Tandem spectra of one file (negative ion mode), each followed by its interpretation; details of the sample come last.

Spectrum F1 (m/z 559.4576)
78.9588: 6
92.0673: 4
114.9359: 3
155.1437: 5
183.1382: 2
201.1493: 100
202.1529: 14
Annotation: Formula candidates: C32H63O7- 0.87. Under C32H63O7-: assigned ions: 201.1493 C11H21O3-, 155.1437 C10H19O-. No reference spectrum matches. Retention time: 240 s. Collision energy 77.

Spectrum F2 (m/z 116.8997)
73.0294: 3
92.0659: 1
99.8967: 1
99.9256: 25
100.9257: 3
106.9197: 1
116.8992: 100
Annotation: Likely inorganic or metal-containing ion. Estimated probability 0.80. Retention time: 241 s. Collision energy 77.

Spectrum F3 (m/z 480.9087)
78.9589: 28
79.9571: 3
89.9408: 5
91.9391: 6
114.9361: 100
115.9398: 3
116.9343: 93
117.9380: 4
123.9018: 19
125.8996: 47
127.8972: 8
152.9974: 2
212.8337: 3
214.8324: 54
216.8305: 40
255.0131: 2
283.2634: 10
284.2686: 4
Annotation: Likely inorganic or metal-containing ion. Estimated probability 0.65. Retention time: 239 s. Collision energy 77.

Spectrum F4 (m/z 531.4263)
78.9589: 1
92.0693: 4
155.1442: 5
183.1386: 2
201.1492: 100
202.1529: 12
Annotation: Formula candidates: C30H59O7- 0.84. Under C30H59O7-: fragment formulas: 201.1492 C11H21O3-, 155.1442 C10H19O-. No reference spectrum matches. Retention time: 240 s. Collision energy 77.

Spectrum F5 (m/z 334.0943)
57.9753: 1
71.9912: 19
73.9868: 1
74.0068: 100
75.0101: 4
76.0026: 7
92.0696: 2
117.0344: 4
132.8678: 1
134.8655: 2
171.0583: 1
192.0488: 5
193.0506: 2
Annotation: Formula candidates: C17H20NO2S2- 0.09. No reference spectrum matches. Retention time: 243 s. Collision energy 77.

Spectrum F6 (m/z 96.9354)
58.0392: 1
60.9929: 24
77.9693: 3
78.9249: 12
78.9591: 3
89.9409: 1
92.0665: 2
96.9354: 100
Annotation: Likely inorganic or metal-containing ion. Estimated probability 0.80. The spectrum may be mixed. Retention time: 241 s. Collision energy 77.

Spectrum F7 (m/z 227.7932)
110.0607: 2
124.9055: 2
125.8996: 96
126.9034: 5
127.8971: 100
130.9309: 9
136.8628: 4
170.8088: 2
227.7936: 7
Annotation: Likely inorganic or metal-containing ion. Estimated probability 0.80. The spectrum may be mixed. Retention time: 242 s. Collision energy 77.

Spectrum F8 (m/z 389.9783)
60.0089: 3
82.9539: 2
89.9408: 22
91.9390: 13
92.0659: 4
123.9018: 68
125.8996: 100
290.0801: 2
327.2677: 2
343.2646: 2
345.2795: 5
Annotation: Likely inorganic or metal-containing ion. Estimated probability 0.80. Retention time: 243 s. Collision energy 77.

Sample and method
Instrument: Thermo Q Exactive Orbitrap
Study design: Ovarian cancer cell lines OVCAR-5 and CaOV3 and their carboplatin-resistant derivatives were compared by untargeted metabolomics to find features of chemoresistance. Media-only controls, extraction blanks and pooled QCs were also run.
Preparation in this study: Cells quenched with liquid nitrogen, extracted with ice-cold methanol by freeze/thaw cycles, dried and resuspended. ZIC-pHILIC HILIC on Dionex 3000 with Q Exactive Orbitrap, positive/negative polarity switching, full scan.
Sample metadata: run type: pooled QC; method: MS/MS negative mode; chromatography: HILIC; SeQuant ZIC-pHILIC (150 x 4.2 mm, 5 um); material: Cultured cells
Study: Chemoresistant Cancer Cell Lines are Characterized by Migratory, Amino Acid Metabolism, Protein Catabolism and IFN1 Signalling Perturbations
